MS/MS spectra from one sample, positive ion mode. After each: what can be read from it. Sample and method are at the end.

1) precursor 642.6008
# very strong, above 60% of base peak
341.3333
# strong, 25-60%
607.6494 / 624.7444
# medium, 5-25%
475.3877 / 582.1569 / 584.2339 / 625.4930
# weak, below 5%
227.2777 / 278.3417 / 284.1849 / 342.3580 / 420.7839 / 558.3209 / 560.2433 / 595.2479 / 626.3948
Ion formula probably C39H80NO5+. tR 24.9 min.

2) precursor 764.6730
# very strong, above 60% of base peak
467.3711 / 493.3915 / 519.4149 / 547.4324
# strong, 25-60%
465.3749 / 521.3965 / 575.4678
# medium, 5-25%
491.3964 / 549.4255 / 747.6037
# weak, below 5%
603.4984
Ion formula probably C47H90NO6+. Much of the strong signal is not assigned to this ion. tR 25.8 min.

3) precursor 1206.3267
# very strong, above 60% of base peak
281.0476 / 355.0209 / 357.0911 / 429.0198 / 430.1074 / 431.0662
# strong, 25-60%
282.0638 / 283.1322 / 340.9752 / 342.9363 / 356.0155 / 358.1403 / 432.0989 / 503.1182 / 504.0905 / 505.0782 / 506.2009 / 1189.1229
Reads as siloxane background ion. A better scan would help confirm this. tR 25.6 min.

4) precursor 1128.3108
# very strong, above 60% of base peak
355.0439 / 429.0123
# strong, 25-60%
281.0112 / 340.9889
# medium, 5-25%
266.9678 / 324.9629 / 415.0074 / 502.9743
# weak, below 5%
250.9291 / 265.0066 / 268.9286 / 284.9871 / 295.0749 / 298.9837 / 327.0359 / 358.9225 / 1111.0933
Reads as siloxane background ion. A better scan would help confirm this. tR 25.2 min.

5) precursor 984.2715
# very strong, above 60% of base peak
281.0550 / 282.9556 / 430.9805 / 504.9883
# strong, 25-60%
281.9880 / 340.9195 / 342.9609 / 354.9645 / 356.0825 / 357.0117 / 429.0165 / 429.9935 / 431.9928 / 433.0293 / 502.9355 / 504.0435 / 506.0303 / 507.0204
Reads as siloxane background ion. A better scan would help confirm this. tR 24.4 min.

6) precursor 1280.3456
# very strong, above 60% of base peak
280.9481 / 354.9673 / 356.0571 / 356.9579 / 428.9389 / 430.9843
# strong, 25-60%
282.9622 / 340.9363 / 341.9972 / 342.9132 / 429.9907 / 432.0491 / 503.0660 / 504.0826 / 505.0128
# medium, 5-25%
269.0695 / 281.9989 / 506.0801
Reads as siloxane background ion. A better scan would help confirm this. tR 25.9 min.

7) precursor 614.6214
# very strong, above 60% of base peak
264.2682 [C18H34N+]
# medium, 5-25%
614.6230 [precursor]
A weak lead: Cer 42:1;O2, C42H83NO3, [M+H-2H2O]+. tR 25.2 min.

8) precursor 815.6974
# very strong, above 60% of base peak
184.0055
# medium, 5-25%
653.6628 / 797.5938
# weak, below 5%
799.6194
Ion formula probably C47H96N2O6P+. A better scan would help confirm this. tR 24.5 min.

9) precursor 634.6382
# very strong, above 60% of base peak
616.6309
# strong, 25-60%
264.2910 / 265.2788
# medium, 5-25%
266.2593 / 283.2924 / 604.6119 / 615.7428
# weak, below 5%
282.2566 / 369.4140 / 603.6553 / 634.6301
Composition C42H82NO2+; not identified further. What was isolated is the M+2 isotope of that ion. tR 25.1 min.

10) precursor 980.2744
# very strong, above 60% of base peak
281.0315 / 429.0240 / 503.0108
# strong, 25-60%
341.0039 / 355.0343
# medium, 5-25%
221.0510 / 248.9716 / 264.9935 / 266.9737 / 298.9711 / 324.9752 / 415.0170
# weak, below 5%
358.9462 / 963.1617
Reads as siloxane background ion. A better scan would help confirm this. tR 24.4 min.

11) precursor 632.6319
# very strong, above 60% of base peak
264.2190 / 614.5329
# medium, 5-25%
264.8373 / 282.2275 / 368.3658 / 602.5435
Composition C42H82NO2+; not identified further. A better scan would help confirm this. Much of the strong signal is not assigned to this ion. tR 25.0 min.

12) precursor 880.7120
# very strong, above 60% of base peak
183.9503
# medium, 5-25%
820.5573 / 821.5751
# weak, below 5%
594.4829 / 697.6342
Ion formula probably C52H99NO7P+. A better scan would help confirm this. Much of the strong signal is not assigned to this ion. tR 24.6 min.

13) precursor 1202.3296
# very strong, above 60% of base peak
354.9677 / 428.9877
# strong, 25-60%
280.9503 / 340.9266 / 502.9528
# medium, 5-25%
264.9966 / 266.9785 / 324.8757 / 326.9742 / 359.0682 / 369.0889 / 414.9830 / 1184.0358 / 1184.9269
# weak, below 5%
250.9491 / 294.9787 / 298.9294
Reads as siloxane background ion. A better scan would help confirm this. tR 25.7 min.

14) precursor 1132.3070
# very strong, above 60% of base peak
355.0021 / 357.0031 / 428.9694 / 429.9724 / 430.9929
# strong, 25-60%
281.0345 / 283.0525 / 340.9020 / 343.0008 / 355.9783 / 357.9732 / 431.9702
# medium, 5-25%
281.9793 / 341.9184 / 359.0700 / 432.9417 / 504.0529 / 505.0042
Reads as siloxane background ion. A better scan would help confirm this. tR 25.2 min.

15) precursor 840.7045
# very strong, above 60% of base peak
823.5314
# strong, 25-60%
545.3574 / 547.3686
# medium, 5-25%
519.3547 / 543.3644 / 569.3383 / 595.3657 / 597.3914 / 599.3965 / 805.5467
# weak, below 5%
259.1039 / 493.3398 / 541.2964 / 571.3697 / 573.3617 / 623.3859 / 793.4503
Composition C53H94NO6+; not identified further. A better scan would help confirm this. Much of the strong signal is not assigned to this ion. tR 25.7 min.

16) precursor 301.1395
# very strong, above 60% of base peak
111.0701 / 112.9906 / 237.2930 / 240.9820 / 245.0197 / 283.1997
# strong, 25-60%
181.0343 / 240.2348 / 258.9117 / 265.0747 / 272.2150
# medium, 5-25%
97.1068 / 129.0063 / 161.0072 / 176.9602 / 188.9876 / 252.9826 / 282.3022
Ion formula probably C16H22NaO4+. A better scan would help confirm this. tR 25.2 min.

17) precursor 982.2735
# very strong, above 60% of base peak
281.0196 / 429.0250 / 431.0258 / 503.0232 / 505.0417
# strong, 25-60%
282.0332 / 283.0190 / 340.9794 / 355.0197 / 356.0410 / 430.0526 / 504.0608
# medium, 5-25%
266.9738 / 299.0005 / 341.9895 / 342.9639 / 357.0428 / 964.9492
Reads as siloxane background ion. A better scan would help confirm this. tR 24.4 min.

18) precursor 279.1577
# very strong, above 60% of base peak
149.0231 [C8H5O3+ (loss of C8H18O)]
C16H23O4+; most likely C16H22O4 as [M+H]+. No structure assigned. Likely class: Benzene and substituted derivatives. tR 24.6 min.
Possible structures for C16H22O4 [M+H]+ (probability): 27% Dibutyl phthalate, CCCCOC(=O)c1ccccc1C(=O)OCCCC | 8% Diisobutyl phthalate, CC(C)COC(=O)c1ccccc1C(=O)OCC(C)C | 7% Octyl hydrogen phthalate, CCCCCCCCOC(=O)c1ccccc1C(=O)O | 58% other

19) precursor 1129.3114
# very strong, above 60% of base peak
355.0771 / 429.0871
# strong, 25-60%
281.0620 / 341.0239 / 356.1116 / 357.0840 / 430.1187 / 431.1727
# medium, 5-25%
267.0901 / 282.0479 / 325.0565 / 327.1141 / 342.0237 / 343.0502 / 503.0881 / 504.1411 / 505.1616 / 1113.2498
Reads as siloxane background ion. A better scan would help confirm this. tR 25.2 min.

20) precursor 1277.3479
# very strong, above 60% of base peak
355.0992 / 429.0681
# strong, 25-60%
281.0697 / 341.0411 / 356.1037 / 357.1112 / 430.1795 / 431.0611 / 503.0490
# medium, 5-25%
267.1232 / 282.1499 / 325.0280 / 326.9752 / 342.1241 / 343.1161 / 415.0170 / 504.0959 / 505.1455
Reads as siloxane background ion. A better scan would help confirm this. tR 25.9 min.

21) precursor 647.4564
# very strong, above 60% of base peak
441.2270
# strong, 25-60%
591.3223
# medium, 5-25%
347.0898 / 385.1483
Composition C42H64O3P+; not identified further. A better scan would help confirm this. tR 24.4 min.

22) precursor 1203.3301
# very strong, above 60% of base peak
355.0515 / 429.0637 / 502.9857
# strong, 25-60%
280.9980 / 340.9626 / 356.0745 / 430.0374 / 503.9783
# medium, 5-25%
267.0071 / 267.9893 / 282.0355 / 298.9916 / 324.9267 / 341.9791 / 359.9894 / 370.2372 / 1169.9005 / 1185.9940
Reads as siloxane background ion. A better scan would help confirm this. tR 25.7 min.

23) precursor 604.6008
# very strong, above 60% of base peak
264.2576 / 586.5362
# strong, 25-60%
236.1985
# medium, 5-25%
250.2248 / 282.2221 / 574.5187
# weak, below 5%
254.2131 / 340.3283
Ion formula probably C40H78NO2+. A better scan would help confirm this. Much of the strong signal is not assigned to this ion. tR 24.3 min.

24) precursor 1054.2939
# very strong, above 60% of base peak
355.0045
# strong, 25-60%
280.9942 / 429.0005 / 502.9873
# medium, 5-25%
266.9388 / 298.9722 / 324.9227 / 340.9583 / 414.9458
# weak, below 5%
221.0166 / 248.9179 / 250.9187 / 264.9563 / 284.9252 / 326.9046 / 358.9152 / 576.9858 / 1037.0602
Reads as siloxane background ion. A better scan would help confirm this. tR 24.8 min.

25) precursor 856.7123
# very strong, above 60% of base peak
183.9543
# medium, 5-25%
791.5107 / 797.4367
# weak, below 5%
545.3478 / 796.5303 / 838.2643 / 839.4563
Ion formula probably C50H99NO7P+. A better scan would help confirm this. tR 24.8 min.

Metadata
Organism or sample type: Homo sapiens
Instrument: LTQ Velos ETD
Material: blood plasma
Clinical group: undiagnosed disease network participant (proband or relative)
Method: LC-MS/MS lipidomics positive mode
Data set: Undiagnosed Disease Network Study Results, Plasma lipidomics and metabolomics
